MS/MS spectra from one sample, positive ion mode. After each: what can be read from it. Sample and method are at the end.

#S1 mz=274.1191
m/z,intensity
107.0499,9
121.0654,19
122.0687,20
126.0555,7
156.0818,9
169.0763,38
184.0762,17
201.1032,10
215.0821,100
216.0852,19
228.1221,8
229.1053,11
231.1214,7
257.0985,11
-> Best ion formula, uncertain: C14H16N3O3+. Another ion of the same compound would help confirm this. Estimated probability 0.72. RT 380 s.
Peak assignments: 215.0821: C12H11N2O2+ (loss of C2H5NO); 201.1032: C12H13N2O+ (loss of C2H3NO2); 184.0762: C12H10NO+ (loss of C2H6N2O2); 169.0763: C11H9N2+ (loss of C3H7NO3); 156.0818: C11H10N+ (loss of C3H6N2O3); 126.0555: C6H8NO2+ (loss of C8H8N2O); 121.0654: C8H9O+ (loss of C6H7N3O2); 107.0499: C7H7O+ (loss of C7H9N3O2)

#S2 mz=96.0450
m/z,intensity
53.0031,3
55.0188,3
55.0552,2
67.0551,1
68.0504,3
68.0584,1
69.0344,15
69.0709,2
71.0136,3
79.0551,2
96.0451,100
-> Neutral losses: HCN to 69.0344, CO to 68.0504. RT 381 s.

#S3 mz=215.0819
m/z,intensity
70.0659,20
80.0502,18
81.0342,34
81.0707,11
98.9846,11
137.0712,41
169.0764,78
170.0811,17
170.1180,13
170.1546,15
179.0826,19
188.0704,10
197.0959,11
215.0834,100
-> Best ion formula, uncertain: C12H11N2O2+. RT 381 s.

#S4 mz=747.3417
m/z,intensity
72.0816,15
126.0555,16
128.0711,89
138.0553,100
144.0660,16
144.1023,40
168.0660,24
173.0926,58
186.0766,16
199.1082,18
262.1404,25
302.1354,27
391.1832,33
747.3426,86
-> C31H51N6O15+; most likely C31H50N6O15 as [M+H]+. No structure assigned. Estimated probability 0.75. RT 381 s.
Peak assignments: 747.3426: C31H51N6O15+ (precursor); 302.1354: C12H20N3O6+; 262.1404: C10H20N3O5+; 199.1082: C9H15N2O3+; 186.0766: C8H12NO4+; 173.0926: C7H13N2O3+; 168.0660: C8H10NO3+; 144.1023: C7H14NO2+; 144.0660: C6H10NO3+; 138.0553: C7H8NO2+; 128.0711: C6H10NO2+; 126.0555: C6H8NO2+; 72.0816: C4H10N+

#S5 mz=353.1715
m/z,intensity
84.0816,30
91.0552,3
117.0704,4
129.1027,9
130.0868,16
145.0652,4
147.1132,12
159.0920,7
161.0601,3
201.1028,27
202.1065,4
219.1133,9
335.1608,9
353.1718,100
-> C17H25N2O6+; most likely C17H24N2O6 as [M+H]+. No structure assigned. This scan alone may not settle the call. Estimated probability 0.88. RT 382 s.
Peak assignments: 353.1718: C17H25N2O6+ (precursor); 219.1133: C12H15N2O2+ (loss of C5H10O4); 201.1028: C12H13N2O+ (loss of C5H12O5); 161.0601: C10H9O2+ (loss of C7H16N2O4); 159.0920: C10H11N2+ (loss of C7H14O6); 147.1132: C6H15N2O2+; 145.0652: C10H9O+; 130.0868: C6H12NO2+; 129.1027: C6H13N2O+; 117.0704: C9H9+; 91.0552: C7H7+; 84.0816: C5H10N+

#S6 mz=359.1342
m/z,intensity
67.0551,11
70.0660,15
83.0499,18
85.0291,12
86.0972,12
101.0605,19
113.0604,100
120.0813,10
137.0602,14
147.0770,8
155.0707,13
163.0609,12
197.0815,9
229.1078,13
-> Fragments with one fitting formula: 163.0609 C6H11O5+, 155.0707 C8H11O3+, 147.0770 C5H11N2O3+, 120.0813 C8H10N+, 113.0604 C6H9O2+, 101.0605 C5H9O2+, 86.0972 C5H12N+, 85.0291 C4H5O2+, 83.0499 C5H7O+. RT 382 s.

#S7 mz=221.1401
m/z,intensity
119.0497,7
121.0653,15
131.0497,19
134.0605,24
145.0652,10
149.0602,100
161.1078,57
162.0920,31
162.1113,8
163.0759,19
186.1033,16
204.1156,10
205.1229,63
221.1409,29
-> Neutral losses: H2O + NH3 to 186.1033. Fragments with one fitting formula: 161.1078 C10H13N2+, 134.0605 C8H8NO+. RT 382 s.

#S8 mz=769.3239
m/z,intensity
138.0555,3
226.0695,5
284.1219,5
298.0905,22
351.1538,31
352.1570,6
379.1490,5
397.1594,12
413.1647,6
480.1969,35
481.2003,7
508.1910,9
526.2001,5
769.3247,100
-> Best ion formula, uncertain: C31H50N6NaO15+. Another ion of the same compound would help confirm this. Estimated probability 0.73. RT 383 s.
Peak assignments: 769.3247: C31H50N6NaO15+ (precursor); 526.2001: C16H33N5NaO13+; 508.1910: C18H30N5O12+; 284.1219: C7H18N5O7+; 226.0695: C8H13NNaO5+; 138.0555: C7H8NO2+

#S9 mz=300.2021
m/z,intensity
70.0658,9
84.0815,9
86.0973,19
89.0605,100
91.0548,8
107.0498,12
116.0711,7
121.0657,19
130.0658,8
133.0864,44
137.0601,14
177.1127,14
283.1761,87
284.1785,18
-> [M+NH4]+ of C12H26O7, probably Hexaethylene glycol, OCCOCCOCCOCCOCCOCCO. Estimated probability 0.79. RT 383 s.
Peak assignments: 283.1761: C12H27O7+ (loss of NH3); 137.0601: C8H9O2+ (loss of C4H21NO5); 133.0864: C6H13O3+ from *CCOCCOCCO; 121.0657: C8H9O+ (loss of C4H21NO6); 107.0498: C7H7O+ (loss of C5H23NO6); 91.0548: C7H7+; 89.0605: C4H9O2+ from *CCOCCO
Candidates for C12H26O7 [M+NH4]+, with the chance of each: Hexaethylene glycol, OCCOCCOCCOCCOCCOCCO: 0.79; other: 0.21

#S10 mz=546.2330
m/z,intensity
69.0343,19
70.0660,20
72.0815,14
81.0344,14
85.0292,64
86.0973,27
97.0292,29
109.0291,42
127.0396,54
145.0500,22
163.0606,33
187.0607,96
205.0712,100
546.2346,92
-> C24H37KN5O7+; most likely C24H37N5O7 as [M+K]+. No structure assigned. Another ion of the same compound would help confirm this. Estimated probability 0.86. RT 383 s.
Peak assignments: 546.2346: C24H37KN5O7+ (precursor); 163.0606: C6H11O5+; 109.0291: C6H5O2+; 97.0292: C5H5O2+; 86.0973: C5H12N+; 85.0292: C4H5O2+; 81.0344: C5H5O+; 72.0815: C4H10N+; 70.0660: C4H8N+; 69.0343: C4H5O+

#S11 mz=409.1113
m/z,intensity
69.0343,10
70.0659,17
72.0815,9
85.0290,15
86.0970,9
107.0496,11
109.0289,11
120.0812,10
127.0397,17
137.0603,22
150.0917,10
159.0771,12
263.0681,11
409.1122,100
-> Fragments with one fitting formula: 159.0771 C6H11N2O3+, 150.0917 C9H12NO+, 137.0603 C8H9O2+, 127.0397 C6H7O3+, 120.0812 C8H10N+, 109.0289 C6H5O2+, 107.0496 C7H7O+, 86.0970 C5H12N+, 85.0290 C4H5O2+, 72.0815 C4H10N+, 70.0659 C4H8N+, 69.0343 C4H5O+. Often a marker: 120.0812 (phenylalanine immonium), 86.0970 (leucine or isoleucine immonium), 70.0659 (proline immonium); isomers are possible. Formula candidates: C15H17N6O8+ (score 0.31, explains 92%). RT 384 s.

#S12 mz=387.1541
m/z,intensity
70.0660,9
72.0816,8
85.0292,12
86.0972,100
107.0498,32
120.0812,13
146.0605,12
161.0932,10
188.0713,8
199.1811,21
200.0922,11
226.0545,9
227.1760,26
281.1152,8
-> Fragments with one fitting formula: 161.0932 C6H13N2O3+, 146.0605 C9H8NO+, 120.0812 C8H10N+, 107.0498 C7H7O+, 86.0972 C5H12N+, 85.0292 C4H5O2+, 72.0816 C4H10N+, 70.0660 C4H8N+. Often a marker: 86.0972 (leucine or isoleucine immonium); isomers are possible. RT 384 s.

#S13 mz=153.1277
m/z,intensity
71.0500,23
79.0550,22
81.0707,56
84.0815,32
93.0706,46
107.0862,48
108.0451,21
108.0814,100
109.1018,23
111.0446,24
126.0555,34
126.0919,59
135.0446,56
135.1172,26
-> Neutral losses: H2O to 135.1172, C2H6O to 107.0862. Fragments with one fitting formula: 135.1172 C10H15+, 109.1018 C8H13+, 108.0814 C7H10N+, 107.0862 C8H11+, 93.0706 C7H9+, 84.0815 C5H10N+, 81.0707 C6H9+, 79.0550 C6H7+, 71.0500 C4H7O+. Often a marker: 84.0815 (lysine or pipecolate immonium); isomers are possible. RT 385 s.

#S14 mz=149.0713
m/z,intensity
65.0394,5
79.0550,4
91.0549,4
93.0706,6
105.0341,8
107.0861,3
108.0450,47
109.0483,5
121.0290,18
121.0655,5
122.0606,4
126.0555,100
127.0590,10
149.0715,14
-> Best ion formula, uncertain: C8H9N2O+. RT 385 s.

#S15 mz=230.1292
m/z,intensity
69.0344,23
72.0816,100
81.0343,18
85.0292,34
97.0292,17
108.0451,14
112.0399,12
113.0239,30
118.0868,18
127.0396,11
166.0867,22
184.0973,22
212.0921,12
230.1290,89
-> Fragments with one fitting formula: 108.0451 C6H6NO+, 81.0343 C5H5O+, 72.0816 C4H10N+. RT 385 s.

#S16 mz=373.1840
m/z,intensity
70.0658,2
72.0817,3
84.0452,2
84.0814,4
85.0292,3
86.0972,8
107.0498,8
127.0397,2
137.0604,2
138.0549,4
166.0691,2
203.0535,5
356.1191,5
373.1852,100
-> Fragments with one fitting formula: 137.0604 C8H9O2+, 127.0397 C6H7O3+, 107.0498 C7H7O+, 86.0972 C5H12N+, 85.0292 C4H5O2+, 84.0814 C5H10N+, 84.0452 C4H6NO+, 70.0658 C4H8N+. Often a marker: 86.0972 (leucine or isoleucine immonium), 84.0814 (lysine or pipecolate immonium), 84.0452 (glutamate or glutamine fragment); isomers are possible. RT 385 s.

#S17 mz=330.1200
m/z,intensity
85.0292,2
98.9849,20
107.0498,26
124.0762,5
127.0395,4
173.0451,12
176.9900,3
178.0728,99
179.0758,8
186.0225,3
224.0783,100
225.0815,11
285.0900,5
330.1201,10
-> Fragments with one fitting formula: 173.0451 C7H9O5+, 107.0498 C7H7O+. Formula candidates: C15H24NO3S2+ (score 0.09, explains 66%). RT 386 s.

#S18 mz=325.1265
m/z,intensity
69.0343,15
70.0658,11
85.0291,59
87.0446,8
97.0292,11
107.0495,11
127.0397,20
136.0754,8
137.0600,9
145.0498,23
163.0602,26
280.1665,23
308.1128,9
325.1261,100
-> Fragments with one fitting formula: 127.0397 C6H7O3+, 107.0495 C7H7O+, 97.0292 C5H5O2+, 87.0446 C4H7O2+, 85.0291 C4H5O2+, 70.0658 C4H8N+, 69.0343 C4H5O+. Often a marker: 70.0658 (proline immonium); isomers are possible. RT 386 s.

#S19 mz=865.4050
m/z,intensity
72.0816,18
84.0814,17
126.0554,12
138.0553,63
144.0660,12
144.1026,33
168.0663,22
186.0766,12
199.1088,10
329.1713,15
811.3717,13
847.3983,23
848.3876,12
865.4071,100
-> Neutral losses: H2O to 847.3983. Fragments with one fitting formula: 168.0663 C8H10NO3+, 144.1026 C7H14NO2+, 144.0660 C6H10NO3+, 138.0553 C7H8NO2+, 126.0554 C6H8NO2+, 84.0814 C5H10N+, 72.0816 C4H10N+. Often a marker: 84.0814 (lysine or pipecolate immonium); isomers are possible. RT 386 s.

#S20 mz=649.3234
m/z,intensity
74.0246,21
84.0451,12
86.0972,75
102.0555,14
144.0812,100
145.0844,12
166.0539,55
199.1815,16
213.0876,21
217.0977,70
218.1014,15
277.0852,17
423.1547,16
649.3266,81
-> Fragments with one fitting formula: 144.0812 C10H10N+, 102.0555 C4H8NO2+, 86.0972 C5H12N+, 84.0451 C4H6NO+. Often a marker: 86.0972 (leucine or isoleucine immonium); isomers are possible. RT 386 s.

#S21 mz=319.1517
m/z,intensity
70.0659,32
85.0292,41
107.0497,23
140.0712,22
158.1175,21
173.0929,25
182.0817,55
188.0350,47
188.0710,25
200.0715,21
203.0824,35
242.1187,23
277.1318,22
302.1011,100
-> Best ion formula, uncertain: C13H23N2O7+. This scan alone may not settle the call. Estimated probability 0.70. RT 387 s.
Peak assignments: 203.0824: C11H11N2O2+ (loss of C2H12O5); 200.0715: C12H10NO2+ (loss of CH13NO5); 188.0710: C11H10NO2+ (loss of C2H13NO5); 188.0350: C10H6NO3+ (loss of C3H17NO4); 182.0817: C9H12NO3+ (loss of C4H11NO4); 173.0929: C7H13N2O3+ (loss of C6H10O4); 158.1175: C8H16NO2+ (loss of C5H7NO5); 140.0712: C7H10NO2+ (loss of C6H13NO5); 107.0497: C7H7O+; 85.0292: C4H5O2+; 70.0659: C4H8N+

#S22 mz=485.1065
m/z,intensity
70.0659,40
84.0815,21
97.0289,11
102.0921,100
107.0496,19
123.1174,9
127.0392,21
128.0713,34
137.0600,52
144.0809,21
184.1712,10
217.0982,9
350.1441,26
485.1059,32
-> Fragments with one fitting formula: 128.0713 C6H10NO2+, 127.0392 C6H7O3+, 123.1174 C9H15+, 107.0496 C7H7O+, 102.0921 C5H12NO+, 97.0289 C5H5O2+, 84.0815 C5H10N+, 70.0659 C4H8N+. Often a marker: 84.0815 (lysine or pipecolate immonium), 70.0659 (proline immonium); isomers are possible. RT 387 s.

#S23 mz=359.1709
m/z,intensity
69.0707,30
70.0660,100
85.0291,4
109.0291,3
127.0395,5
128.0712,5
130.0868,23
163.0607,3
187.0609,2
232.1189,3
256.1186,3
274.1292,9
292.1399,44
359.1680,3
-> Fragments with one fitting formula: 130.0868 C6H12NO2+, 128.0712 C6H10NO2+. RT 387 s.

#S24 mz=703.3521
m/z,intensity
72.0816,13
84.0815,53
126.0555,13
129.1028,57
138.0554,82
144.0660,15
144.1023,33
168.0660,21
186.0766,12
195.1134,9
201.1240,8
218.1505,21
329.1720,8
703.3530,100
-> Best ion formula, uncertain: C30H51N6O13+. Estimated probability 0.65. RT 388 s.
Peak assignments: 703.3530: C30H51N6O13+ (precursor); 329.1720: C15H25N2O6+; 218.1505: C9H20N3O3+; 201.1240: C9H17N2O3+; 195.1134: C10H15N2O2+; 186.0766: C8H12NO4+; 168.0660: C8H10NO3+; 144.1023: C7H14NO2+; 144.0660: C6H10NO3+; 138.0554: C7H8NO2+; 129.1028: C6H13N2O+; 126.0555: C6H8NO2+; 84.0815: C5H10N+; 72.0816: C4H10N+

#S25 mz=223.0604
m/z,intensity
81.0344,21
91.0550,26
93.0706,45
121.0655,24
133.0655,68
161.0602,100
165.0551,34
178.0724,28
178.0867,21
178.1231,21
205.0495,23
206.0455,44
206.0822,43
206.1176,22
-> C11H11O5+; most likely C11H10O5 as [M+H]+. No structure assigned. Estimated probability 0.76. RT 388 s.
Peak assignments: 165.0551: C9H9O3+ (loss of C2H2O2); 161.0602: C10H9O2+ (loss of CH2O3); 133.0655: C9H9O+ (loss of C2H2O4); 121.0655: C8H9O+ (loss of C3H2O4); 93.0706: C7H9+ (loss of C4H2O5); 91.0550: C7H7+ (loss of C4H4O5); 81.0344: C5H5O+ (loss of C6H6O4)

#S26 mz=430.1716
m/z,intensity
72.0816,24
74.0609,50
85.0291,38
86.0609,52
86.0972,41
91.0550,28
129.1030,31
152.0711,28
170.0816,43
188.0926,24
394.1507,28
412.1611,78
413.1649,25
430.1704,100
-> Neutral losses: 2 H2O to 394.1507. Fragments with one fitting formula: 170.0816 C8H12NO3+, 152.0711 C8H10NO2+, 129.1030 C6H13N2O+, 91.0550 C7H7+, 86.0972 C5H12N+, 86.0609 C4H8NO+, 85.0291 C4H5O2+, 74.0609 C3H8NO+, 72.0816 C4H10N+. Often a marker: 91.0550 (benzyl or tropylium), 86.0972 (leucine or isoleucine immonium); isomers are possible. RT 388 s.

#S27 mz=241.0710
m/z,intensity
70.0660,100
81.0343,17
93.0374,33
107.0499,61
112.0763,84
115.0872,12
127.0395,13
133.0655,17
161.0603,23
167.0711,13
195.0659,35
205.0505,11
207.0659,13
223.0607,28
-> Neutral losses: H2O to 223.0607, 2 H2O to 205.0505, CH2O2 to 195.0659, C2H2O3 to 167.0711. Fragments with one fitting formula: 167.0711 C9H11O3+, 127.0395 C6H7O3+, 107.0499 C7H7O+, 81.0343 C5H5O+. RT 389 s.

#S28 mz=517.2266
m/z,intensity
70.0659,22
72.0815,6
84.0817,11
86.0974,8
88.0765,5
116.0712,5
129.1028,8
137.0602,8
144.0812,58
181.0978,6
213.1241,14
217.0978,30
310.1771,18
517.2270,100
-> Fragments with one fitting formula: 144.0812 C10H10N+, 129.1028 C6H13N2O+, 116.0712 C5H10NO2+, 88.0765 C4H10NO+, 84.0817 C5H10N+, 72.0815 C4H10N+, 70.0659 C4H8N+. Often a marker: 84.0817 (lysine or pipecolate immonium), 70.0659 (proline immonium); isomers are possible. RT 389 s.

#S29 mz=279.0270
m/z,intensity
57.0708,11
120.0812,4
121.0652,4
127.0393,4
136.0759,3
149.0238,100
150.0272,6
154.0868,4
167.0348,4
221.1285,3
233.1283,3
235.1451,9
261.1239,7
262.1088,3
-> C11H12KO6+; most likely C11H12O6 as [M+K]+. No structure assigned. Estimated probability 0.85. RT 389 s.
Peak assignments: 149.0238: C8H5O3+ (loss of C3H7KO3); 57.0708: C4H9+
Candidates for C11H12O6 [M+K]+, with the chance of each: 2-(1,3-dihydroxypropan-2-yloxycarbonyl)benzoic acid, O=C(O)c1ccccc1C(=O)OC(CO)CO: 0.14; 2-(2,3-dihydroxypropoxycarbonyl)benzoic acid, O=C(O)c1ccccc1C(=O)OCC(O)CO: 0.05; 4-(2,3-dihydroxypropoxycarbonyl)benzoic acid, O=C(O)c1ccc(C(=O)OCC(O)CO)cc1: 0.04; other: 0.77

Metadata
Organism: Cyrtopodium glutiniferum
Mass spectrometer: Q Exactive Plus
Preparation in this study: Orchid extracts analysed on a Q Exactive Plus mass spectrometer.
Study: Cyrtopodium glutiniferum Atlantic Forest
